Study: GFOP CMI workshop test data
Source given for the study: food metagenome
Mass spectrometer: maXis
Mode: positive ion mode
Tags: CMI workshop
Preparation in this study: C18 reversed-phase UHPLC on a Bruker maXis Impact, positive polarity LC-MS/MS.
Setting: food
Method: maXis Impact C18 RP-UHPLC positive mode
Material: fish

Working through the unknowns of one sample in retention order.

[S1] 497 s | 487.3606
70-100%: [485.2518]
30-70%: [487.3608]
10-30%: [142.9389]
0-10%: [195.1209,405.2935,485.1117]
Ion formula probably C25H52NaO7+. Another ion of the same compound would help confirm this. Some main peaks are unassigned, so the spectrum may be mixed.

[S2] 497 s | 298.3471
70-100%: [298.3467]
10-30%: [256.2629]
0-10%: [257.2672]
Ion formula probably C20H44N+.

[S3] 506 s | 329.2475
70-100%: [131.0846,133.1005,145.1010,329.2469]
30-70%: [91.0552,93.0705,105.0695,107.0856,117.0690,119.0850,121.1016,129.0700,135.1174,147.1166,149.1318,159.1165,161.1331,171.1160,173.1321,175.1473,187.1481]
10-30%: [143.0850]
Composition C22H33O2+; not identified further.
Fragment ions: 91.0552: C7H7+; 93.0705: C7H9+; 105.0695: C8H9+; 107.0856: C8H11+; 117.0690: C9H9+; 119.0850: C9H11+; 121.1016: C9H13+; 129.0700: C10H9+; 133.1005: C10H13+ (loss of C12H20O2); 135.1174: C10H15+ (loss of C12H18O2); 143.0850: C11H11+ (loss of C11H22O2); 145.1010: C11H13+ (loss of C11H20O2); 147.1166: C11H15+ (loss of C11H18O2); 149.1318: C11H17+ (loss of C11H16O2); 159.1165: C12H15+ (loss of C10H18O2); 161.1331: C12H17+ (loss of C10H16O2); 173.1321: C13H17+ (loss of C9H16O2); 175.1473: C13H19+ (loss of C9H14O2); 187.1481: C14H19+ (loss of C8H14O2); 329.2469: C22H33O2+ precursor

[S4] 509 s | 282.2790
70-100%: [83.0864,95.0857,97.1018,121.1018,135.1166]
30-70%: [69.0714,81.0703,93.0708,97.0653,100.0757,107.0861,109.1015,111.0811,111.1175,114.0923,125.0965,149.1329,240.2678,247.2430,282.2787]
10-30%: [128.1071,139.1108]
A weak lead: FA 18:1 amide, C18H35NO, [M+H]+.
Fragment ions: 81.0703: C6H9+; 83.0864: C6H11+ (loss of C12H25NO); 93.0708: C7H9+ (loss of C11H27NO); 95.0857: C7H11+ (loss of C11H25NO); 97.0653: C6H9O+ (loss of C12H27N); 97.1018: C7H13+ (loss of C11H23NO); 100.0757: C5H10NO+ (loss of C13H26); 107.0861: C8H11+ (loss of C10H25NO); 109.1015: C8H13+ (loss of C10H23NO); 111.0811: C7H11O+ (loss of C11H25N); 111.1175: C8H15+ (loss of C10H21NO); 114.0923: C6H12NO+ (loss of C12H24); 121.1018: C9H13+ (loss of C9H23NO); 125.0965: C8H13O+ (loss of C10H23N); 128.1071: C7H14NO+ (loss of C11H22); 135.1166: C10H15+ (loss of C8H21NO); 149.1329: C11H17+ (loss of C7H19NO); 247.2430: C18H31+ (loss of H2O + NH3); 282.2787: C18H36NO+ precursor

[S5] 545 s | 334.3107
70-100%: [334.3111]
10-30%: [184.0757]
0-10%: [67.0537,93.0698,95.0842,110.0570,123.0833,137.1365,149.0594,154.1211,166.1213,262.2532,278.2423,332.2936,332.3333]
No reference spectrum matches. Formula: undetermined. Low-mass fragments fit 93.0698 C7H9+, 67.0537 C5H7+.

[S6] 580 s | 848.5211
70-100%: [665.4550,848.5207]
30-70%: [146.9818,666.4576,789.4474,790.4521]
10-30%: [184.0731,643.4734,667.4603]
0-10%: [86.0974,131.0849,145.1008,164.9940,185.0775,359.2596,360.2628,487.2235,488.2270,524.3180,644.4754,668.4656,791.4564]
Likely the lipid PC 40:10 (C48H76NO8P, [M+Na]+).
Fragment ions: 86.0974: C5H12N+; 146.9818: C2H5NaO4P+; 359.2596: C23H35O3+; 643.4734: C43H63O4+; 789.4474: C45H67NaO8P+ (loss of C3H9N); 848.5207: C48H76NNaO8P+ precursor

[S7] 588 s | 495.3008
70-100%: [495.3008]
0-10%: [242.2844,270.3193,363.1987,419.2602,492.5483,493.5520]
Composition C29H45NaO3P+; not identified further. Another ion of the same compound would help confirm this.

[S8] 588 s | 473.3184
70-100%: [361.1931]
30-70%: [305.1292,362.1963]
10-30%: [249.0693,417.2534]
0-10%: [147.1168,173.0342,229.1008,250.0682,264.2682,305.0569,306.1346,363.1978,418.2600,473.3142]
C29H46O3P+; most likely C29H45O3P as [M+H]+. No structure assigned.
